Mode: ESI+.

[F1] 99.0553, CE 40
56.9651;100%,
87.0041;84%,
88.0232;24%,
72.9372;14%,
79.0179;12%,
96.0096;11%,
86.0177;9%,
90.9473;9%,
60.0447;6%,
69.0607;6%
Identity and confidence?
Not annotated. The spectrum may be mixed. RT 7.5 min.

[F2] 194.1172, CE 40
135.0435;100% (C8H7O2+ loss of C3H9N),
194.1171;68% (C11H16NO2+ (precursor)),
107.0492;42% (C7H7O+ loss of C4H9NO),
58.0653;16% (C3H8N+ loss of C8H8O2),
142.9779;15%,
151.8117;12%,
82.9332;11%
Identity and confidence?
[M]+ of C11H16NO2; best candidate, uncertain: (4-carboxyphenyl)methyl-trimethylazanium, C[N+](C)(C)Cc1ccc(C(=O)O)cc1. The spectrum may be mixed. RT 7.8 min.
Ranked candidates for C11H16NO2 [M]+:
- (4-carboxyphenyl)methyl-trimethylazanium, C[N+](C)(C)Cc1ccc(C(=O)O)cc1: 0.55
- (3-carboxyphenyl)methyl-trimethylazanium, C[N+](C)(C)Cc1cccc(C(=O)O)c1: 0.06
- other: 0.39

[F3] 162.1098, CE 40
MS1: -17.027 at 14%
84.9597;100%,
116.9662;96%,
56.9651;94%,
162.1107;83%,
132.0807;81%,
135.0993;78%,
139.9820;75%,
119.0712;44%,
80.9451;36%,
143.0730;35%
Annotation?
Mass differences fit HCN to 135.0993. RT 7.6 min.

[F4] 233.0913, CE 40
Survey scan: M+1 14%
187.0869;100% (C11H11N2O+ loss of CH2O2),
158.0603;33% (C10H8NO+ loss of C2H5NO2),
233.0908;11% (C12H13N2O3+ (precursor)),
84.9597;7%,
86.0963;6%,
92.0768;6%,
128.0779;6%,
69.9638;5%
Which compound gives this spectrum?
Composition C12H13N2O3+; not identified further. A better scan would help confirm this. RT 6.8 min.

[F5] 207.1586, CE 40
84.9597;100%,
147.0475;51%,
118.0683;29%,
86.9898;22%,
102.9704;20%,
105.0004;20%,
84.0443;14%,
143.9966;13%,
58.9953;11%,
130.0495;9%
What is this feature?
Best ion formula, uncertain: C10H23O4+. This spectrum alone may not be enough to confirm it. Much of the strong signal is not assigned to this ion. The spectrum may be mixed. RT 8.5 min.

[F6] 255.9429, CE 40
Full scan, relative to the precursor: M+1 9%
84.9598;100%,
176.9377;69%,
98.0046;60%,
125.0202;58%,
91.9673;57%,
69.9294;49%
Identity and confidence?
Reads as inorganic or metal-containing ion. RT 7.9 min.

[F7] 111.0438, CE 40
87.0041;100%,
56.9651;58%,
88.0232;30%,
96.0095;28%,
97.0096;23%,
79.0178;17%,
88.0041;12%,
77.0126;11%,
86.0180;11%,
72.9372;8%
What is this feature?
Composition C6H7O2+; not identified further. This ion alone may not settle the call. Much of the strong signal is not assigned to this ion. The spectrum may be mixed. RT 6.9 min.

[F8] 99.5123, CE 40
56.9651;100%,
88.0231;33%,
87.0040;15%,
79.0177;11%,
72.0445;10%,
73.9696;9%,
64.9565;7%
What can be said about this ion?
No annotation. The spectrum may be mixed. RT 8.2 min.

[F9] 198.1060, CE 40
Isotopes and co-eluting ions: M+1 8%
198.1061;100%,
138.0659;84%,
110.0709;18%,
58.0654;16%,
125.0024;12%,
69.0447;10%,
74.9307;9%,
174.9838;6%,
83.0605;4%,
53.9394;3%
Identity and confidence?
Unassigned. RT 7.9 min.

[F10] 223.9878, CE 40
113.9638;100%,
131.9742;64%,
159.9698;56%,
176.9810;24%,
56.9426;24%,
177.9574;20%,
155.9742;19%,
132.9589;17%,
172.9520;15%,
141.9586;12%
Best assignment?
Reads as inorganic or metal-containing ion. The spectrum may be mixed. RT 6.9 min.

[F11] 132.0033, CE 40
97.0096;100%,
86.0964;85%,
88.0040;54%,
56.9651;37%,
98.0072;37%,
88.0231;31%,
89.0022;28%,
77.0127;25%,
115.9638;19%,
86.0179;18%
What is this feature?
Unknown. The spectrum may be mixed. RT 8.0 min.

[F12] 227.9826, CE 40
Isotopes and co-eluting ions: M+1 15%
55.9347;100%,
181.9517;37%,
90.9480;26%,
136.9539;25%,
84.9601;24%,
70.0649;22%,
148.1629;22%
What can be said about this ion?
Reads as inorganic or metal-containing ion. RT 7.0 min.

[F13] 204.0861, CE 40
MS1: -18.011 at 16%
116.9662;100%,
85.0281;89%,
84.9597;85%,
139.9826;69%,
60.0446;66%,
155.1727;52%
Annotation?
Best ion formula, uncertain: C8H14NO5+. This spectrum alone may not be enough to confirm it. Much of the strong signal is not assigned to this ion. RT 7.1 min.

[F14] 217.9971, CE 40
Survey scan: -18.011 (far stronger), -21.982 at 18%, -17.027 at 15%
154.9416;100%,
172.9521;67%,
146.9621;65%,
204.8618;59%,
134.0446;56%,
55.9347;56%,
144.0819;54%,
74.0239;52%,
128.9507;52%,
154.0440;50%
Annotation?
Reads as inorganic or metal-containing ion. RT 8.5 min.

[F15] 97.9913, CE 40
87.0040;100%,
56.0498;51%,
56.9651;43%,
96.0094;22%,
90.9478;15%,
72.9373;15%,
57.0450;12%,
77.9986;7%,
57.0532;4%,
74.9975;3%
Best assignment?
No confident match or formula. The spectrum may be mixed. RT 8.2 min.

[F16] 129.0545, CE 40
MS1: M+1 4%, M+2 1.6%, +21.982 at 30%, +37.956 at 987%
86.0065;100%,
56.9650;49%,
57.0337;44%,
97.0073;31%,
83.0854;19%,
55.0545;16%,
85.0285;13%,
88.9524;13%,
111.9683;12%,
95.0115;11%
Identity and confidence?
Best ion formula, uncertain: C6H9O3+. Much of the strong signal is not assigned to this ion. RT 7.9 min.

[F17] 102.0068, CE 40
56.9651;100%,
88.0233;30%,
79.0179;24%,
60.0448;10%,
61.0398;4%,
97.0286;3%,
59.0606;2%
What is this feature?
Not annotated. The spectrum may be mixed. RT 8.6 min.

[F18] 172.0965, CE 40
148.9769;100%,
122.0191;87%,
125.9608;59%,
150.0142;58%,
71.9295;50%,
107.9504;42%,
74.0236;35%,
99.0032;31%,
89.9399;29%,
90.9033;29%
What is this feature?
Best ion formula, uncertain: C8H14NO3+. Much of the strong signal is not assigned to this ion. The spectrum may be mixed. RT 7.1 min.

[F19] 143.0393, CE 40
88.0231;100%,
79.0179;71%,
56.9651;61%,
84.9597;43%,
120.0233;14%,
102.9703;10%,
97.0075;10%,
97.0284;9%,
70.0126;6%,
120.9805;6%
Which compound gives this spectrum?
Unknown. RT 8.3 min.

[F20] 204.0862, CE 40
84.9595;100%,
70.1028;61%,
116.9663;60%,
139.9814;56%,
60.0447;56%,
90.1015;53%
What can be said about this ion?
Best ion formula, uncertain: C8H14NO5+. Much of the strong signal is not assigned to this ion. RT 8.2 min.

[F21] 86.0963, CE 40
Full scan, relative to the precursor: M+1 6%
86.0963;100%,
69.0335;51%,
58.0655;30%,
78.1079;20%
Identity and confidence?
Best ion formula, uncertain: C5H12N+. RT 8.2 min.

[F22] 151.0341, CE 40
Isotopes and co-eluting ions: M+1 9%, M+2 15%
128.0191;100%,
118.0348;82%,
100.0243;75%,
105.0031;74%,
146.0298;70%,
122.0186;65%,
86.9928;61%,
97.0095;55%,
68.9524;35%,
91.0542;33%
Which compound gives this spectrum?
Probably not a sample metabolite as such: magnesium adduct ion, MgC5H7N2O2+. RT 8.6 min.

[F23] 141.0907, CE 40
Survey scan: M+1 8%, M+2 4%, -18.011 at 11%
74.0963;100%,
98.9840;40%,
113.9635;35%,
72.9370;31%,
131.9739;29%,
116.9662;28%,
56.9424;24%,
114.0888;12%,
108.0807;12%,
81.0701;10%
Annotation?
C8H13O2+; most likely C8H12O2 as [M+H]+. No structure assigned. Much of the strong signal is not assigned to this ion. RT 7.2 min.

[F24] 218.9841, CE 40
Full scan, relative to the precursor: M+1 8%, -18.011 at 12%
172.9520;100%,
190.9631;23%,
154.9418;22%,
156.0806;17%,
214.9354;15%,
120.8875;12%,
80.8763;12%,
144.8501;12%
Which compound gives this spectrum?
Reads as inorganic or metal-containing ion. RT 7.6 min.

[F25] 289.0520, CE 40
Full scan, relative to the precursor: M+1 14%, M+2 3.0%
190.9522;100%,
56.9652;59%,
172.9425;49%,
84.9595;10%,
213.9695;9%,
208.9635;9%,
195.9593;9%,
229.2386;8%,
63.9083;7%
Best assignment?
Reads as inorganic or metal-containing ion. RT 7.8 min.

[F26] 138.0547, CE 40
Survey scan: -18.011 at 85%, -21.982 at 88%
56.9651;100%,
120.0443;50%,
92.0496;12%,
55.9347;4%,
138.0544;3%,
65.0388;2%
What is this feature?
Composition C7H8NO2+; not identified further. Much of the strong signal is not assigned to this ion. RT 7.7 min.

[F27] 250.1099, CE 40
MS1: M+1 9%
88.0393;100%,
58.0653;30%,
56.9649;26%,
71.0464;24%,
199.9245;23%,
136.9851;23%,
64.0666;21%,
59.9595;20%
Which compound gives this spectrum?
No annotation. RT 8.0 min.

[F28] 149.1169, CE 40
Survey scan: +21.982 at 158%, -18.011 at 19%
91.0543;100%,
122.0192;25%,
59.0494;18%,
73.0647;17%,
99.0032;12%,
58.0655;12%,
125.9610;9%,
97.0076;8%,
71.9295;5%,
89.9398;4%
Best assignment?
C7H17O3+; most likely C7H16O3 as [M+H]+. No structure assigned. Much of the strong signal is not assigned to this ion. RT 7.3 min.

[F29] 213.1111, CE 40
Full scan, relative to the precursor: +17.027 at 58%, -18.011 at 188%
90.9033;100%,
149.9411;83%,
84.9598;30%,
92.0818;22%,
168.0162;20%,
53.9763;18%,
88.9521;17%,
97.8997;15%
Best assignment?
Reads as inorganic or metal-containing ion. RT 8.1 min.

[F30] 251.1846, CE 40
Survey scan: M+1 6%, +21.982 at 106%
59.0495;100% (C3H7O+ loss of C9H20O4),
117.0911;6% (C6H13O2+ loss of C6H14O3),
57.0339;5% (C3H5O+ loss of C9H22O4),
204.9465;5%,
239.7848;4%
What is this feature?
[M+H]+ of C12H26O5; best candidate, uncertain: Tetrapropylene glycol, CC(O)COC(C)COC(C)COC(C)CO. RT 8.4 min.
Ranked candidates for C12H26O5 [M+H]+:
- Tetrapropylene glycol, CC(O)COC(C)COC(C)COC(C)CO: 0.52
- CC(O)COC(C)COCC(C)OCC(C)O: 0.06
- 1-[2-[2-(2-hydroxypropoxy)propoxy]propoxy]propan-2-ol, CC(O)COCC(C)OCC(C)OCC(C)O: 0.05
- CC(O)COCC(C)OC(C)COCC(C)O: 0.05
- 3-[3-[3-(3-hydroxypropoxy)propoxy]propoxy]propan-1-ol, OCCCOCCCOCCCOCCCO: 0.05
- other: 0.27

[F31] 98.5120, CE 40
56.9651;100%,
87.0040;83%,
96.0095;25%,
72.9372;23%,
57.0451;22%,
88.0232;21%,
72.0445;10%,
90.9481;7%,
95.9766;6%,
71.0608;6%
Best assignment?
Not annotated. RT 8.3 min.

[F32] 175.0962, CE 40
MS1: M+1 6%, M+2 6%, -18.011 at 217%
83.0855;100% (C6H11+ loss of C2H4O4),
84.9597;31%,
55.0546;30% (C4H7+ loss of C4H8O4),
92.9002;19%,
69.0698;18% (C5H9+ loss of C3H6O4),
151.9387;18%,
113.9638;16%,
175.0961;15% (C8H15O4+ (precursor)),
56.9651;14%,
96.1100;13%
Which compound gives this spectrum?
C8H15O4+; most likely C8H14O4 as [M+H]+. No structure assigned. RT 8.6 min.
Ranked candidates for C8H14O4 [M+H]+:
- Suberic acid, O=C(O)CCCCCCC(=O)O: 0.30
- other: 0.70

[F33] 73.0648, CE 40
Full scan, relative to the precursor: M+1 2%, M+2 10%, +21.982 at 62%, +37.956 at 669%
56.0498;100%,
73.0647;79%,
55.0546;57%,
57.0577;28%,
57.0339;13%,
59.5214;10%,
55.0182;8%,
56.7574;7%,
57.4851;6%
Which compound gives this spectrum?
Composition C4H9O+; not identified further. A better scan would help confirm this. RT 7.6 min.

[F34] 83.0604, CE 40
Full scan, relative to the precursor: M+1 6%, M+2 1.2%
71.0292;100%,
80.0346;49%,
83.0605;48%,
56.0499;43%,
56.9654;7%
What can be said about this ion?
Best ion formula, uncertain: C4H7N2+. Much of the strong signal is not assigned to this ion. RT 6.9 min.

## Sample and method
Source: Canis lupus familiaris
Instrument: Thermo Q Exactive Orbitrap
Material: serum
Run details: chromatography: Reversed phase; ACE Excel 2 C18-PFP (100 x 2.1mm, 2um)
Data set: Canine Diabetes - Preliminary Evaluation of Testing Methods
